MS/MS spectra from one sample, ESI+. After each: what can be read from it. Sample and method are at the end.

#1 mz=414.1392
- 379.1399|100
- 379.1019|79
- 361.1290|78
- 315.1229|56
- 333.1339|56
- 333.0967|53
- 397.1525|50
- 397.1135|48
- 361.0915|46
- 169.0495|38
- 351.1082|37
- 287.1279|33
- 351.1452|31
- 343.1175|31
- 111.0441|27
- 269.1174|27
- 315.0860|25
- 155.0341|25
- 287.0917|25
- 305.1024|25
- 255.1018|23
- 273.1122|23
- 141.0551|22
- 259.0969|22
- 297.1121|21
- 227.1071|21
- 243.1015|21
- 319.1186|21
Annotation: Likely formula C18H20O10 ([M+NH4]+, ion C18H24NO10+). Retention 3.1 min.

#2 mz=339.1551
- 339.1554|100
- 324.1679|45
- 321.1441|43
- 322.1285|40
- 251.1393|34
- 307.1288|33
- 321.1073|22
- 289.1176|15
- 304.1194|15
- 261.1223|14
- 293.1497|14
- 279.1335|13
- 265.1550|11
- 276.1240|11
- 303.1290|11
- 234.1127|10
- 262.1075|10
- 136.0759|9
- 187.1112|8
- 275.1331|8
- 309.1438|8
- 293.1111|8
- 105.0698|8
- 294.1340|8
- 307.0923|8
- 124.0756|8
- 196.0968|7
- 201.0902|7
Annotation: Main product ions: 322.1285 C16H20NO6+, 321.1441 C16H21N2O5+, 307.1288 C15H19N2O5+, 251.1393 C13H19N2O3+. The ion is C16H23N2O6+. Retention 3.2 min.

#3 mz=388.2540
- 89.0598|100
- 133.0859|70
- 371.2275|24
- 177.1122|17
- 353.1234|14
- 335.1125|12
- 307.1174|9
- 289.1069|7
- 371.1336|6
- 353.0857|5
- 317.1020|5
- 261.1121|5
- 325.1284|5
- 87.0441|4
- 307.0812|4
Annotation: Fragments: 371.2275 C16H35O9+, 133.0859 C6H13O3+, 89.0598 C4H9O2+. Likely Octaethylene glycol, OCCOCCOCCOCCOCCOCCOCCOCCO (C16H34O9, [M+NH4]+). Class: Organooxygen compounds. Retention 3.2 min.
Chance of each structure for C16H34O9 [M+NH4]+: Octaethylene glycol, OCCOCCOCCOCCOCCOCCOCCOCCO, p=0.87 | something else, p=0.13

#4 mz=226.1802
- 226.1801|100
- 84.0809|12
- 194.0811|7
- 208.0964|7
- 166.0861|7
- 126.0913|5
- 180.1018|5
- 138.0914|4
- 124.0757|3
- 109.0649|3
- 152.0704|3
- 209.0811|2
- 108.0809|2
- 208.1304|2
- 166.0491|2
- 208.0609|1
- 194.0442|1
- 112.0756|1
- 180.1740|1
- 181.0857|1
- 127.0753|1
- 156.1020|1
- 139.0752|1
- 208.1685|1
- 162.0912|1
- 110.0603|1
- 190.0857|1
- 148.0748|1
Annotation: Ion formula probably C13H24NO2+. This spectrum alone may not be enough to confirm it. Retention 3.2 min.

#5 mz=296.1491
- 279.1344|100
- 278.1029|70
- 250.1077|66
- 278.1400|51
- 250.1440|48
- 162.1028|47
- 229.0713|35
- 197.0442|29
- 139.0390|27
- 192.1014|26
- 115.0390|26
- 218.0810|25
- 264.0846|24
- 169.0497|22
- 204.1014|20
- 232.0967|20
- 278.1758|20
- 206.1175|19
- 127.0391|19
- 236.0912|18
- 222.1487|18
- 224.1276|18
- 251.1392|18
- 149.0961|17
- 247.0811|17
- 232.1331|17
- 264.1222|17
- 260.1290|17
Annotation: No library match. No confident formula. Losses from the precursor: CH2O2 to 250.1440, C2H6O to 250.1077, CH2O2 + H2O to 232.1331, C2H2O3 to 222.1487. Small ions: 169.0497 C8H9O4+, 162.1028 C9H12N3+, 149.0961 C10H13O+, 139.0390 C7H7O3+, 127.0391 C6H7O3+, 115.0390 C5H7O3+. Retention 3.2 min.

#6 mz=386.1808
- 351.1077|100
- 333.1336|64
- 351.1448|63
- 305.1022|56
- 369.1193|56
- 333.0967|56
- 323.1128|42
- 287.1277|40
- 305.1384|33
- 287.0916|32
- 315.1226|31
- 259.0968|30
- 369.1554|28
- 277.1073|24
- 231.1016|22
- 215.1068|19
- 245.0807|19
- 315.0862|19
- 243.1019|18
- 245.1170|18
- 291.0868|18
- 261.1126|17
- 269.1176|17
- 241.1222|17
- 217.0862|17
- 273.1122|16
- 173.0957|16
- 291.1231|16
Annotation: Likely formula C18H24O8 ([M+NH4]+, ion C18H28NO8+). Retention 3.3 min.

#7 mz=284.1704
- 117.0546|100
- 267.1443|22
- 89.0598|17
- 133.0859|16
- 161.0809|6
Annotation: Assigned ions: 267.1443 C11H23O7+, 117.0546 C5H9O3+, 89.0598 C4H9O2+. [M+NH4]+ of C11H22O7; best candidate, uncertain: COC(=O)COCCOCCOCCOCCO. Class: Carboxylic acids and derivatives. Retention 3.3 min.
Chance of each structure for C11H22O7 [M+NH4]+: COC(=O)COCCOCCOCCOCCO, p=0.69 | something else, p=0.31

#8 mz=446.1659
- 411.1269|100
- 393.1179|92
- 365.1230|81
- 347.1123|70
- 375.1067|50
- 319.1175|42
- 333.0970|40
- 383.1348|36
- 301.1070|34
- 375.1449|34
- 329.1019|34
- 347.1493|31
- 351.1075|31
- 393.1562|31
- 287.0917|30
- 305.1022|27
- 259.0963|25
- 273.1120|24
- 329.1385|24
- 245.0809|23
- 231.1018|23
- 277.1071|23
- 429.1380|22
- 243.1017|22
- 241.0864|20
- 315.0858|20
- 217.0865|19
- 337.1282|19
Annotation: Likely formula C19H24O11 ([M+NH4]+, ion C19H28NO11+). Retention 3.3 min.

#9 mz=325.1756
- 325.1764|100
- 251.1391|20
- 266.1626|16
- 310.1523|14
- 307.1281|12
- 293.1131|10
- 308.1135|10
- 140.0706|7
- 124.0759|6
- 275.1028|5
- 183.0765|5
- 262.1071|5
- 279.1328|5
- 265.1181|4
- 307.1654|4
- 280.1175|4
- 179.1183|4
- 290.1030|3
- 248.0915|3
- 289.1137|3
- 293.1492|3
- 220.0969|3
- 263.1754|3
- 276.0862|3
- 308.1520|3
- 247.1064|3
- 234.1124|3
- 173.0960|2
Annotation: Probably not a sample metabolite as such: calcium adduct ion, CaC10H29N4O5+. Retention 3.3 min.

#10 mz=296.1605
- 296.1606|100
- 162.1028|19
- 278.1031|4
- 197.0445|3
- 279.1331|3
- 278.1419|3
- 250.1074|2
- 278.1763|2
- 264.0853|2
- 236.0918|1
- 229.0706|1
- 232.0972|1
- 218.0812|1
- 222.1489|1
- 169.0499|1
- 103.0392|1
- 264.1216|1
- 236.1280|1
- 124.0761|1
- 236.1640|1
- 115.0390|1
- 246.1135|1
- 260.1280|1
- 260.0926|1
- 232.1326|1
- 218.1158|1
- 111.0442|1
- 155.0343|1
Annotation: Ion formula probably C14H22N3O4+. Another ion of the same compound would help confirm this. Retention 3.3 min.

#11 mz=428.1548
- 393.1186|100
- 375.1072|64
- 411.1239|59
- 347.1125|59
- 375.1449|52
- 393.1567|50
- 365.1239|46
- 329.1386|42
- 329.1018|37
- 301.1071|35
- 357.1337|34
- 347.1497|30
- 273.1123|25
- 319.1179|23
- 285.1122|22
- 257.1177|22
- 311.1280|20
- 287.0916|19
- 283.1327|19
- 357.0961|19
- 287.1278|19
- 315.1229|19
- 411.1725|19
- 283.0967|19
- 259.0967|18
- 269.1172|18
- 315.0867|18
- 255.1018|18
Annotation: Main product ions: 393.1186 C19H21O9+, 375.1072 C19H19O8+, 365.1239 C18H21O8+, 347.1125 C18H19O7+, 329.1018 C18H17O6+, 301.1071 C17H17O5+. Likely formula C19H22O10 ([M+NH4]+, ion C19H26NO10+). Retention 3.5 min.

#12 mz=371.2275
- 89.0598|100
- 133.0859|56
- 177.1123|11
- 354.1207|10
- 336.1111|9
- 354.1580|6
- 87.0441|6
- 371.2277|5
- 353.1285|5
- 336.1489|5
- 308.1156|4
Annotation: Fragment formulas: 177.1123 C8H17O4+, 133.0859 C6H13O3+, 89.0598 C4H9O2+, 87.0441 C4H7O2+. [M+H]+ of C16H34O9; best candidate, uncertain: Octaethylene glycol, OCCOCCOCCOCCOCCOCCOCCOCCO. Retention 3.5 min.
Chance of each structure for C16H34O9 [M+H]+: Octaethylene glycol, OCCOCCOCCOCCOCCOCCOCCOCCO, p=0.65 | something else, p=0.35

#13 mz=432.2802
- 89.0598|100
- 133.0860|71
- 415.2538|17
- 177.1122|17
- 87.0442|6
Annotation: Peaks explained: 415.2538 C18H39O10+, 177.1122 C8H17O4+, 133.0860 C6H13O3+, 89.0598 C4H9O2+, 87.0442 C4H7O2+. Likely Nonaethylene glycol, OCCOCCOCCOCCOCCOCCOCCOCCOCCO (C18H38O10, [M+NH4]+). Class: Organooxygen compounds. Retention 3.6 min.
Chance of each structure for C18H38O10 [M+NH4]+: Nonaethylene glycol, OCCOCCOCCOCCOCCOCCOCCOCCOCCO, p=0.88 | something else, p=0.12

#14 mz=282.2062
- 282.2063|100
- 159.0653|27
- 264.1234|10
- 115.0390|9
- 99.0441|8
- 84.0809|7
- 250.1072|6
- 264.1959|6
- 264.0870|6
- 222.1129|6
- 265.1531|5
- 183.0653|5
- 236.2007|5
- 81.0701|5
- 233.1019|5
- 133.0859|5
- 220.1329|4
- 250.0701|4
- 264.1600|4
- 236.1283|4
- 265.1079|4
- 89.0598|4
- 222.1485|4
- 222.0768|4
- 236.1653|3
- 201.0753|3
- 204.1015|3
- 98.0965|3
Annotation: Ion formula probably C16H28NO3+. This scan alone may not settle the call. Retention 3.7 min.

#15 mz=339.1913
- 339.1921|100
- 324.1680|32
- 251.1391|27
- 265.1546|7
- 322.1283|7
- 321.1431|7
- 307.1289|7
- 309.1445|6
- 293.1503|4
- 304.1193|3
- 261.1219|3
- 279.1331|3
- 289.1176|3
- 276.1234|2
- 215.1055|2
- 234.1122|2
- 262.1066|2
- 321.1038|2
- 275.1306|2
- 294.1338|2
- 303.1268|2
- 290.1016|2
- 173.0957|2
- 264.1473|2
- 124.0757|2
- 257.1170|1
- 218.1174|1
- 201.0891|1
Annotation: Ion formula probably C17H27N2O5+. This scan alone may not settle the call. Retention 3.7 min.

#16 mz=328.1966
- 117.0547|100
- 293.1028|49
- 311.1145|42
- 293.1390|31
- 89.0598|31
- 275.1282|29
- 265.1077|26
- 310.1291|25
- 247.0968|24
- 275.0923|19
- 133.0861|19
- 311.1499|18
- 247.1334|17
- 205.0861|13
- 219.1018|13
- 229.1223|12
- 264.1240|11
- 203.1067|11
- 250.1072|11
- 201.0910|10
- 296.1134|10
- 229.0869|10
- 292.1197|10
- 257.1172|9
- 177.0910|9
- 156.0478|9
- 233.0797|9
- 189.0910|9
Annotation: Assigned ions: 177.0910 C11H13O2+, 133.0861 C6H13O3+, 117.0547 C5H9O3+, 89.0598 C4H9O2+. Likely formula C13H26O8 ([M+NH4]+, ion C13H30NO8+). Retention 3.7 min.

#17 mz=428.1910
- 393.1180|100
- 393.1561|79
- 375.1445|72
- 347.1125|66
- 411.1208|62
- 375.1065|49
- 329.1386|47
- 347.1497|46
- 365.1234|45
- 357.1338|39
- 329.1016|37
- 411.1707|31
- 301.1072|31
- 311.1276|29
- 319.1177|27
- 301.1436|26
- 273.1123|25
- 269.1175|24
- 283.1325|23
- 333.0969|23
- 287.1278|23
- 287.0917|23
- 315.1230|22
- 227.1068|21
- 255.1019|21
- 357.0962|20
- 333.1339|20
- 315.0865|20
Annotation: Fragment formulas: 375.1445 C20H23O7+, 365.1234 C18H21O8+, 357.1338 C20H21O6+, 347.1497 C19H23O6+, 347.1125 C18H19O7+, 329.1386 C19H21O5+. Likely formula C20H26O9 ([M+NH4]+, ion C20H30NO9+). Retention 3.7 min.

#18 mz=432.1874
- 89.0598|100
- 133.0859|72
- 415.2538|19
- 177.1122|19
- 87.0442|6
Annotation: Fragment formulas: 177.1122 C8H17O4+, 133.0859 C6H13O3+, 89.0598 C4H9O2+. Ion formula probably C19H30NO10+. Retention 3.7 min.

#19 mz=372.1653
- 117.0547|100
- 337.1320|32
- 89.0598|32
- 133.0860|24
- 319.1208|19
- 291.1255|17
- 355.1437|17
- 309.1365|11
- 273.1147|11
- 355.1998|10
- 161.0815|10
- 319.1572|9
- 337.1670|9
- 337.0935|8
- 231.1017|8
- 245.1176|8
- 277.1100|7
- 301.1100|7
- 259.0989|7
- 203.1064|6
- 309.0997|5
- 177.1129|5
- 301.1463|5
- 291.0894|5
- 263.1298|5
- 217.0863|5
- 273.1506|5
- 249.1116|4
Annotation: Likely formula C17H22O8 ([M+NH4]+, ion C17H26NO8+). This scan alone may not settle the call. Retention 3.9 min.

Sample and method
Source given for the study: Ocean Environmental Samples
Instrument: Q Exactive
Sample: method: Q Exactive LC-MS
Title: 220420 PlumesBlooms EnvMetabOrbi
